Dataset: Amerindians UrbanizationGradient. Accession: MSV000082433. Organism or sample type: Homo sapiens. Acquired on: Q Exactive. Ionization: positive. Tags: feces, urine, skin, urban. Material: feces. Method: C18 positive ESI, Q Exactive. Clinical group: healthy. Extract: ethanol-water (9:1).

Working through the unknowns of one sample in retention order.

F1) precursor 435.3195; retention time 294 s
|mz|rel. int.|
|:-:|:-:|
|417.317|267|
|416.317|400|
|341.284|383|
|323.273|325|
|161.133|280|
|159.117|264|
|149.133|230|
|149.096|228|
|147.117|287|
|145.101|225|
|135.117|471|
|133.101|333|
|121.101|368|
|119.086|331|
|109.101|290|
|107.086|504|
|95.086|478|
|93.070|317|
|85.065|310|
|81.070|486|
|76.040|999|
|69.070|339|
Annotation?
Fragments with one fitting formula: 161.133 C12H17+, 159.117 C12H15+, 149.133 C11H17+, 149.096 C10H13O+, 147.117 C11H15+, 145.101 C11H13+, 135.117 C10H15+, 133.101 C10H13+, 121.101 C9H13+, 119.086 C9H11+, 109.101 C8H13+, 107.086 C8H11+, 95.086 C7H11+, 93.070 C7H9+, 85.065 C5H9O+, 81.070 C6H9+, 76.040 C2H6NO2+, 69.070 C5H9+. Ranked ion formulas (unconfirmed): C25H43N2O4+ (score 0.13, explains 91%).

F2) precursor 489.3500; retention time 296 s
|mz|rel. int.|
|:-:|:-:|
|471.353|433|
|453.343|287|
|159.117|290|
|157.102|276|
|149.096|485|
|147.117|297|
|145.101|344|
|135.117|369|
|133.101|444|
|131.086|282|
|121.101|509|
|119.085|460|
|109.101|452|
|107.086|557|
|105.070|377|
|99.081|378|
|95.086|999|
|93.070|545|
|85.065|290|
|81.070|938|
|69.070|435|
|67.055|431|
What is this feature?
Fragments with one fitting formula: 159.117 C12H15+, 157.102 C12H13+, 149.096 C10H13O+, 147.117 C11H15+, 145.101 C11H13+, 135.117 C10H15+, 133.101 C10H13+, 131.086 C10H11+, 121.101 C9H13+, 119.085 C9H11+, 109.101 C8H13+, 107.086 C8H11+, 105.070 C8H9+, 99.081 C6H11O+, 95.086 C7H11+, 93.070 C7H9+, 85.065 C5H9O+, 81.070 C6H9+, 69.070 C5H9+, 67.055 C5H7+.

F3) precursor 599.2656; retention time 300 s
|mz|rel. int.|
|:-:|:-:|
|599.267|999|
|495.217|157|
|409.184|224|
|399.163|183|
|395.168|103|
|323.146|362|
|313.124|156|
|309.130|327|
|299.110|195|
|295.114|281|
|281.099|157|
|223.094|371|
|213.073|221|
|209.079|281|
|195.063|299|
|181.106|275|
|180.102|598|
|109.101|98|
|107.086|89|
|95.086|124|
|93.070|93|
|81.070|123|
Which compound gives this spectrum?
Ion C27H44NaO13+, likely [M+Na]+ of C27H44O13; structure open. Class: Carboxylic acids and derivatives. This ion alone may not settle the call.
Annotated peaks: 81.070 C6H9+; 93.070 C7H9+; 95.086 C7H11+; 107.086 C8H11+; 109.101 C8H13+; 195.063 C8H12NaO4+; 209.079 C9H14NaO4+; 213.073 C8H14NaO5+; 223.094 C10H16NaO4+; 281.099 C12H18NaO6+; 295.114 C13H20NaO6+; 299.110 C12H20NaO7+; 309.130 C14H22NaO6+; 313.124 C13H22NaO7+; 323.146 C15H24NaO6+; 395.168 C18H28NaO8+; 399.163 C17H28NaO9+; 599.267 precursor

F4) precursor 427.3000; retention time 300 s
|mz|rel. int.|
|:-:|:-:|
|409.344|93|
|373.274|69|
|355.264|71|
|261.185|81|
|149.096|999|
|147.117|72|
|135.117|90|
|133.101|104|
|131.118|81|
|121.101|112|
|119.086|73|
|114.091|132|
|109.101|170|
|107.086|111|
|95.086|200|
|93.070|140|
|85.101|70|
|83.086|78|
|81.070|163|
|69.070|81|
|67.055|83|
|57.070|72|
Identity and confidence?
Fragments with one fitting formula: 149.096 C10H13O+, 147.117 C11H15+, 135.117 C10H15+, 133.101 C10H13+, 131.118 C6H15N2O+, 121.101 C9H13+, 119.086 C9H11+, 114.091 C6H12NO+, 109.101 C8H13+, 107.086 C8H11+, 95.086 C7H11+, 93.070 C7H9+, 85.101 C6H13+, 83.086 C6H11+, 81.070 C6H9+, 69.070 C5H9+, 67.055 C5H7+, 57.070 C4H9+.

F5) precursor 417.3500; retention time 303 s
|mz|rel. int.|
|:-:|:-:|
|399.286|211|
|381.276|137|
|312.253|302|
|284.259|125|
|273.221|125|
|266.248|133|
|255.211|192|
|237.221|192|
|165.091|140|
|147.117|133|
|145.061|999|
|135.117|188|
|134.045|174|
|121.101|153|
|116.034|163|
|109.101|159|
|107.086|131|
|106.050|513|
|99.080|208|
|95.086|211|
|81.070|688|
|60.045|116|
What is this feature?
Fragments with one fitting formula: 147.117 C11H15+, 145.061 C5H9N2O3+, 135.117 C10H15+, 121.101 C9H13+, 116.034 C4H6NO3+, 109.101 C8H13+, 107.086 C8H11+, 106.050 C3H8NO3+, 99.080 C6H11O+, 95.086 C7H11+, 81.070 C6H9+, 60.045 C2H6NO+.

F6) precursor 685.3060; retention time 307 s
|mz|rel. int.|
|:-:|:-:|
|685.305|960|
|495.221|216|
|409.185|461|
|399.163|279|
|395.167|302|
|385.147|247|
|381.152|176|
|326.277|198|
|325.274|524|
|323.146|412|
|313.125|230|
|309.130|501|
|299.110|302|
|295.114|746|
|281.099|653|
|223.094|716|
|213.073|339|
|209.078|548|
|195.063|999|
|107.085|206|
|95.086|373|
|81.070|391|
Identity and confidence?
Fragments with one fitting formula: 107.085 C8H11+, 95.086 C7H11+, 81.070 C6H9+.

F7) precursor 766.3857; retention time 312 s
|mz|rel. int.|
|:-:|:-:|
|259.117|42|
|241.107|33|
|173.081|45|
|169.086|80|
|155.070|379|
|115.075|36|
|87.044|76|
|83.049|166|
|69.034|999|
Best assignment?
Best ion formula, uncertain: C35H60NO17+.
Annotated peaks: 69.034 C4H5O+; 83.049 C5H7O+; 87.044 C4H7O2+; 155.070 C8H11O3+; 169.086 C9H13O3+; 173.081 C8H13O4+; 259.117 C12H19O6+

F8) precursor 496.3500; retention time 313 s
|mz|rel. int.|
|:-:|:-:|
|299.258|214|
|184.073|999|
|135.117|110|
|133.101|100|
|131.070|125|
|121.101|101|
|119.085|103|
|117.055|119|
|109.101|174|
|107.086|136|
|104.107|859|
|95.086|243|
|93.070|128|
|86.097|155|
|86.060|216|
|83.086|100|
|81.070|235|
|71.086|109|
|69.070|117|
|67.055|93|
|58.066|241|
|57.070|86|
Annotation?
Fragments with one fitting formula: 135.117 C10H15+, 133.101 C10H13+, 131.070 C6H11O3+, 121.101 C9H13+, 119.085 C9H11+, 117.055 C5H9O3+, 109.101 C8H13+, 107.086 C8H11+, 104.107 C5H14NO+, 95.086 C7H11+, 93.070 C7H9+, 86.097 C5H12N+, 86.060 C4H8NO+, 83.086 C6H11+, 81.070 C6H9+, 71.086 C5H11+, 69.070 C5H9+, 67.055 C5H7+, 58.066 C3H8N+, 57.070 C4H9+.
